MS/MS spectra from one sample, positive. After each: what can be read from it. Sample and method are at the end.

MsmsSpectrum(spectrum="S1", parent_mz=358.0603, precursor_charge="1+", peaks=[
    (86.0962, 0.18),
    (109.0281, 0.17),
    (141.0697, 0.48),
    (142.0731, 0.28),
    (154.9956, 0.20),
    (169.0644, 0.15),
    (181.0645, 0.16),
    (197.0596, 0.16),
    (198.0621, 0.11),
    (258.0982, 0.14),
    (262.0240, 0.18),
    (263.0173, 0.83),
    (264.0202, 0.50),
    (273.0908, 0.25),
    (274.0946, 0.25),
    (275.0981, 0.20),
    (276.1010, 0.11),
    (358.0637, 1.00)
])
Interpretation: Reads as metal adduct ion. Confidence 0.66. Eluted at 4.4 min.

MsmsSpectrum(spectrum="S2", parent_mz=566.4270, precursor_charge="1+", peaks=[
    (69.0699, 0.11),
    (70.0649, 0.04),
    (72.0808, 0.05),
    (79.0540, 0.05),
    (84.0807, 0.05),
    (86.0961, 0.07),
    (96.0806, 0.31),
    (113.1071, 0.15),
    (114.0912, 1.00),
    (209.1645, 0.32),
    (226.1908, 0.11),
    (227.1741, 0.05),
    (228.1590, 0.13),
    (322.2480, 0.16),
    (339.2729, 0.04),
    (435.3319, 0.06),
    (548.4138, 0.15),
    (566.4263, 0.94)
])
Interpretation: Ion formula probably C30H56N5O5+. Confidence 0.59. Eluted at 4.3 min.
Peak formulas, by exact mass: 69.0699: C5H9+; 72.0808: C4H10N+; 79.0540: C6H7+; 84.0807: C5H10N+; 86.0961: C5H12N+; 96.0806: C6H10N+; 113.1071: C6H13N2+; 114.0912: C6H12NO+; 209.1645: C12H21N2O+; 226.1908: C12H24N3O+; 227.1741: C12H23N2O2+; 228.1590: C12H22NO3+; 322.2480: C18H32N3O2+; 435.3319: C24H43N4O3+; 566.4263: C30H56N5O5+ (precursor)
Chance of each structure for C30H55N5O5 [M+H]+: O=C1CCCCCNC(=O)CCCCCNC(=O)CCCCCNC(=O)CCCCCNC(=O)CCCCCN1 (48%); not listed (52%)

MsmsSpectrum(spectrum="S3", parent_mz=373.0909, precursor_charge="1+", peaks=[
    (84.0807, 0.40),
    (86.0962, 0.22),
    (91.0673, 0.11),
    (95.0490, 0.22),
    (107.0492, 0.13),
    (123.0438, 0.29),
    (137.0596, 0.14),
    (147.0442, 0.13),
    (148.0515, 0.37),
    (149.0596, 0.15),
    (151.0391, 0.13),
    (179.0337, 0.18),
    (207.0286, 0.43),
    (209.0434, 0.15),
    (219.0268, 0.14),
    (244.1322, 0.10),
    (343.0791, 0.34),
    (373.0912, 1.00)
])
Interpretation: By mass alone: 137.0596 C8H9O2+, 123.0438 C7H7O2+, 107.0492 C7H7O+, 95.0490 C6H7O+, 86.0962 C5H12N+, 84.0807 C5H10N+. Candidate ion formulas, none certain: C11H21N2O10S+ 0.09. Eluted at 4.5 min.

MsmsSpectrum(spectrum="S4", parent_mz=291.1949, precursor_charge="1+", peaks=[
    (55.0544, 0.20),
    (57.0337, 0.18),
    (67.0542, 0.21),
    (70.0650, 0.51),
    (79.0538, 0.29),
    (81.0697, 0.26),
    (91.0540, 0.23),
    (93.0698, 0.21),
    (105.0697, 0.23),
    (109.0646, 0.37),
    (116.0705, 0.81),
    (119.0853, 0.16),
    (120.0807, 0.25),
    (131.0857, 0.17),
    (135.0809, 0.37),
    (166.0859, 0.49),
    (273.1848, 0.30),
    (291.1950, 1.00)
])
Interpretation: Losses from the precursor: H2O to 273.1848. By mass alone: 131.0857 C10H11+, 119.0853 C9H11+, 109.0646 C7H9O+, 105.0697 C8H9+, 93.0698 C7H9+, 91.0540 C7H7+, 81.0697 C6H9+, 79.0538 C6H7+, 70.0650 C4H8N+, 67.0542 C5H7+, 57.0337 C3H5O+, 55.0544 C4H7+. Eluted at 4.4 min.

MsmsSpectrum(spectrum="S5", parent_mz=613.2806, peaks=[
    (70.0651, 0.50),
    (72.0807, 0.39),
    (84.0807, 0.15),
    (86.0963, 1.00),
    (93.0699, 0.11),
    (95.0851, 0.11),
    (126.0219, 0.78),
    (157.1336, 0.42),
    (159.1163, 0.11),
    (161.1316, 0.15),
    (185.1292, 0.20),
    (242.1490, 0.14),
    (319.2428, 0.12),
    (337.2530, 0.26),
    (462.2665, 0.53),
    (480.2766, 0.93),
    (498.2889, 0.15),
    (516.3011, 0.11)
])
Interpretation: Tentatively 3-Sulfocholyltaurine, CC(CCC(=O)NCCS(=O)(=O)O)C1CCC2C3C(O)CC4CC(OS(=O)(=O)O)CCC4(C)C3CC(O)C12C or a related isomer (C26H45NO10S2, [M+NH4]+). Likely class: Steroids and steroid derivatives. Confidence 0.52. Eluted at 4.5 min.
Peak formulas, by exact mass: 70.0651: C4H8N+; 72.0807: C4H10N+; 84.0807: C5H10N+; 86.0963: C5H12N+; 93.0699: C7H9+; 95.0851: C7H11+; 126.0219: C2H8NO3S+; 157.1336: C8H17N2O+; 159.1163: C12H15+; 161.1316: C12H17+; 337.2530: C24H33O+; 498.2889: C23H48NO6S2+
Chance of each structure for C26H45NO10S2 [M+NH4]+: 3-Sulfocholyltaurine, CC(CCC(=O)NCCS(=O)(=O)O)C1CCC2C3C(O)CC4CC(OS(=O)(=O)O)CCC4(C)C3CC(O)C12C (16%); CC(CCC(=O)NCCS(=O)(=O)O)C1CCC2C3C(OS(=O)(=O)O)CC4CC(O)CCC4(C)C3CC(O)C12C (8%); CC(CCC(=O)NCCS(=O)(=O)O)C1CCC2C3C(OS(=O)(=O)O)C(O)C4CC(O)CCC4(C)C3CCC12C (5%); not listed (71%)

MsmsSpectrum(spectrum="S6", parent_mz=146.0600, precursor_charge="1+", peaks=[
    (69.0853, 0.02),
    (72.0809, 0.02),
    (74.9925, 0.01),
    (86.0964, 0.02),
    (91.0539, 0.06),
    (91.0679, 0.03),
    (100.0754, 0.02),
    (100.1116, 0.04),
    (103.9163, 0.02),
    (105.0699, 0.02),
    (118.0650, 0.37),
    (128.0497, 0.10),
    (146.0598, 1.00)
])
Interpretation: Composition C9H8NO+; not identified further. This scan alone may not settle the call. Confidence 0.98. Eluted at 4.3 min.
Peak formulas, by exact mass: 91.0539: C7H7+ (loss of C2HNO); 118.0650: C8H8N+ (loss of CO); 128.0497: C9H6N+ (loss of H2O); 146.0598: C9H8NO+ (precursor)

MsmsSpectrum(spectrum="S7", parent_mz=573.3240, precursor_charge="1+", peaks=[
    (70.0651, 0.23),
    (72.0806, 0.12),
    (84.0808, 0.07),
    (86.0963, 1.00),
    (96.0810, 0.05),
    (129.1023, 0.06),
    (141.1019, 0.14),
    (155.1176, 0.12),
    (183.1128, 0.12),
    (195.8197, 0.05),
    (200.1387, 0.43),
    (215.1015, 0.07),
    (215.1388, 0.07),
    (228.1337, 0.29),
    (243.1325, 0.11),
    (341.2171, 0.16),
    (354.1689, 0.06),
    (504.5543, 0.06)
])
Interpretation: Ion formula probably C25H45N6O9+. Confidence 0.77. Eluted at 4.3 min.
Peak formulas, by exact mass: 70.0651: C4H8N+; 72.0806: C4H10N+; 84.0808: C5H10N+; 86.0963: C5H12N+; 96.0810: C6H10N+; 129.1023: C6H13N2O+; 141.1019: C7H13N2O+; 155.1176: C8H15N2O+; 183.1128: C9H15N2O2+; 200.1387: C9H18N3O2+; 215.1015: C9H15N2O4+; 215.1388: C10H19N2O3+; 228.1337: C10H18N3O3+; 243.1325: C9H17N5O3+•

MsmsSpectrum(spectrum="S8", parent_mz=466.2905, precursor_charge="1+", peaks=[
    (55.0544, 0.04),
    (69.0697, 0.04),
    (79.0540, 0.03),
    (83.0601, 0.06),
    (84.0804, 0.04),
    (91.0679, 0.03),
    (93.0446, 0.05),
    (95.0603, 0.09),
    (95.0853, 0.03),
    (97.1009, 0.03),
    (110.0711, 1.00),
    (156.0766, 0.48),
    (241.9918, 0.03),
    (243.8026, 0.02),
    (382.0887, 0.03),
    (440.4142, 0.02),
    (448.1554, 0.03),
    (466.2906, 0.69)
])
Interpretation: Ion formula probably C24H40N3O6+. Confidence 0.64. Eluted at 4.5 min.
Peak formulas, by exact mass: 83.0601: C4H7N2+; 93.0446: C5H5N2+; 95.0603: C5H7N2+; 110.0711: C5H8N3+; 156.0766: C6H10N3O2+; 466.2906: C24H40N3O6+ (precursor)

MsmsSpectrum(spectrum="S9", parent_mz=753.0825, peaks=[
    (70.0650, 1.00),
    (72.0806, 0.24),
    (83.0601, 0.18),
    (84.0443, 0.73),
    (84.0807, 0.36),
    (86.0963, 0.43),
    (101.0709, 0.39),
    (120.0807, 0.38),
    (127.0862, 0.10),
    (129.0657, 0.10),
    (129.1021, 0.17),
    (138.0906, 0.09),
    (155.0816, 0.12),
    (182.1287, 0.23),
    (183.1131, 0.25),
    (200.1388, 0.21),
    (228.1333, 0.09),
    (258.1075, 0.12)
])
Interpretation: By mass alone: 155.0816 C7H11N2O2+, 129.1021 C6H13N2O+, 129.0657 C5H9N2O2+, 127.0862 C6H11N2O+, 120.0807 C8H10N+, 101.0709 C4H9N2O+, 86.0963 C5H12N+, 84.0807 C5H10N+, 84.0443 C4H6NO+, 83.0601 C4H7N2+, 72.0806 C4H10N+, 70.0650 C4H8N+. Eluted at 4.3 min.

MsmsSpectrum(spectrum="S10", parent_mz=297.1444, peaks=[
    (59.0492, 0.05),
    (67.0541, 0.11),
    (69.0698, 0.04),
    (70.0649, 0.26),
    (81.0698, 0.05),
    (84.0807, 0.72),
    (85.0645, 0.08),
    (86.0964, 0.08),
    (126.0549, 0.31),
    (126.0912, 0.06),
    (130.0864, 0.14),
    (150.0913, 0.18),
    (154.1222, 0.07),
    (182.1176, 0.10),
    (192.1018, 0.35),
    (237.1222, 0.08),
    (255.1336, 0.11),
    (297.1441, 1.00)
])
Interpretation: Ion formula probably C14H21N2O5+. Confidence 0.50. Eluted at 4.5 min.
Peak formulas, by exact mass: 59.0492: C3H7O+; 67.0541: C5H7+; 69.0698: C5H9+; 70.0649: C4H8N+; 81.0698: C6H9+; 84.0807: C5H10N+; 85.0645: C5H9O+; 86.0964: C5H12N+; 126.0549: C6H8NO2+; 126.0912: C7H12NO+; 130.0864: C6H12NO2+; 150.0913: C9H12NO+; 154.1222: C9H16NO+; 182.1176: C10H16NO2+; 192.1018: C11H14NO2+; 237.1222: C12H17N2O3+ (loss of C2H4O2); 255.1336: C12H19N2O4+ (loss of C2H2O); 297.1441: C14H21N2O5+ (precursor)

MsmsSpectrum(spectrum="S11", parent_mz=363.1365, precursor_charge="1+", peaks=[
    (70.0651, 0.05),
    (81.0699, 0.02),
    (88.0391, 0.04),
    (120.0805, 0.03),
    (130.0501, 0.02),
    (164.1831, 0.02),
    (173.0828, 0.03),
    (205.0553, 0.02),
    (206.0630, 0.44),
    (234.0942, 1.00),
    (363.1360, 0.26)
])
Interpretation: Ion formula probably C18H23N2O4S+. Confidence 0.82. Eluted at 4.3 min.
Peak formulas, by exact mass: 70.0651: C4H8N+; 206.0630: C11H12NOS+; 234.0942: C13H16NOS+; 363.1360: C18H23N2O4S+ (precursor)

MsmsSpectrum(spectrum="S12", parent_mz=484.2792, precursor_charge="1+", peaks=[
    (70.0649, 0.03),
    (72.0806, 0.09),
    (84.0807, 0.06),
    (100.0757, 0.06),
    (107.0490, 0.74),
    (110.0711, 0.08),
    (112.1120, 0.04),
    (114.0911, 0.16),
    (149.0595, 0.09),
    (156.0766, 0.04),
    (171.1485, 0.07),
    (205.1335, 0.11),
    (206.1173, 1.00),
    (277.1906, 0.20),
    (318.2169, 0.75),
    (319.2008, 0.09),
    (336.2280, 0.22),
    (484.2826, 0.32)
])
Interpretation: [M+H]+ of C27H37N3O5; best candidate, uncertain: CC(=O)NCCCCN(CCCNC(=O)CCc1ccc(O)cc1)C(=O)CCc1ccc(O)cc1. Confidence 0.65. Eluted at 4.5 min.
Peak formulas, by exact mass: 72.0806: C4H10N+; 84.0807: C5H10N+; 100.0757: C5H10NO+; 107.0490: C7H7O+; 110.0711: C5H8N3+; 112.1120: C7H14N+; 114.0911: C6H12NO+; 149.0595: C9H9O2+; 171.1485: C9H19N2O+; 205.1335: C12H17N2O+; 206.1173: C12H16NO2+; 277.1906: C16H25N2O2+; 318.2169: C18H28N3O2+; 319.2008: C18H27N2O3+; 336.2280: C18H30N3O3+; 484.2826: C27H38N3O5+ (precursor)
Chance of each structure for C27H37N3O5 [M+H]+: CC(=O)NCCCCN(CCCNC(=O)CCc1ccc(O)cc1)C(=O)CCc1ccc(O)cc1 (65%); not listed (35%)

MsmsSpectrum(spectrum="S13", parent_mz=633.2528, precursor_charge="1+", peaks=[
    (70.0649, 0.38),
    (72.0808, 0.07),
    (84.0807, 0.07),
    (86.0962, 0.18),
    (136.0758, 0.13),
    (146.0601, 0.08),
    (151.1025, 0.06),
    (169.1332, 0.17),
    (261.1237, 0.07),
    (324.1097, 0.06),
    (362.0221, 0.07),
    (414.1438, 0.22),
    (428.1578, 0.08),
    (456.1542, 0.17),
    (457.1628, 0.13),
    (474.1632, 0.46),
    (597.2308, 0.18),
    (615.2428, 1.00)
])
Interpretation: C33H37N4O9+; most likely C33H36N4O9 as [M+H]+. No structure assigned. This scan alone may not settle the call. Confidence 0.74. Eluted at 4.4 min.
Peak formulas, by exact mass: 70.0649: C4H8N+; 72.0808: C4H10N+; 84.0807: C5H10N+; 86.0962: C5H12N+; 136.0758: C8H10NO+; 146.0601: C9H8NO+; 169.1332: C9H17N2O+; 261.1237: C14H17N2O3+; 414.1438: C24H20N3O4+; 456.1542: C26H22N3O5+; 457.1628: C28H25O6+; 474.1632: C23H26N2O9+•; 615.2428: C33H35N4O8+ (loss of H2O)

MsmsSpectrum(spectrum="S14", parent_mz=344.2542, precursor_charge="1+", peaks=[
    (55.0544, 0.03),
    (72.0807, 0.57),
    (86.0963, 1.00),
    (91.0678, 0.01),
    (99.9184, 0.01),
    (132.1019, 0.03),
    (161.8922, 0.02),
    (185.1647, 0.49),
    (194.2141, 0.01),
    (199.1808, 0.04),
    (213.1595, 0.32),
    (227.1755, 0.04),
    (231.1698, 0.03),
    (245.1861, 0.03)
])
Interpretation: Tentatively Val-Leu-Ile, CCC(C)C(NC(=O)C(CC(C)C)NC(=O)C(N)C(C)C)C(=O)O or a related isomer (C17H33N3O4, [M+H]+). Confidence 0.52. Eluted at 4.2 min.
Peak formulas, by exact mass: 72.0807: C4H10N+; 86.0963: C5H12N+; 185.1647: C10H21N2O+; 199.1808: C11H23N2O+; 213.1595: C11H21N2O2+
Chance of each structure for C17H33N3O4 [M+H]+: Val-Ile-Ile, CCC(C)C(NC(=O)C(NC(=O)C(N)C(C)C)C(C)CC)C(=O)O (6%); Val-Ile-Leu, CCC(C)C(NC(=O)C(N)C(C)C)C(=O)NC(CC(C)C)C(=O)O (4%); Val-Leu-Ile, CCC(C)C(NC(=O)C(CC(C)C)NC(=O)C(N)C(C)C)C(=O)O (3%); not listed (87%)

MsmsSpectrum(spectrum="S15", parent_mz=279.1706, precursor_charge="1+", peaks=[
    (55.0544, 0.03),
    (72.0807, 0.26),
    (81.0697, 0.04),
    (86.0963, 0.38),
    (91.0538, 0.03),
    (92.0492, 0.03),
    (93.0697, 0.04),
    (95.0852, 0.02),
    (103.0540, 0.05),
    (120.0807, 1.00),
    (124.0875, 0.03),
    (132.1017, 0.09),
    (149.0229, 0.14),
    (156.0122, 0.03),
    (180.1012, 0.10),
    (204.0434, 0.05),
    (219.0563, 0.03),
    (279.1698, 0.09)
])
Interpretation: C15H23N2O3+; most likely C15H22N2O3 as [M+H]+. No structure assigned. Confidence 0.87. Eluted at 4.3 min.
Peak formulas, by exact mass: 72.0807: C4H10N+; 86.0963: C5H12N+; 103.0540: C8H7+; 120.0807: C8H10N+; 132.1017: C6H14NO2+; 149.0229: C8H5O3+; 180.1012: C10H14NO2+ (loss of C5H9NO); 279.1698: C15H23N2O3+ (precursor)

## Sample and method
Organism: Mus musculus
MS platform: Q Exactive
Preparation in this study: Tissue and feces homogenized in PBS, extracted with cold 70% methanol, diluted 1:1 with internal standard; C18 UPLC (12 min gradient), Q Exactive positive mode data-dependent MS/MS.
Extract: 70% methanol
Material: feces
Dataset: BAAT knockout mouse metabolome
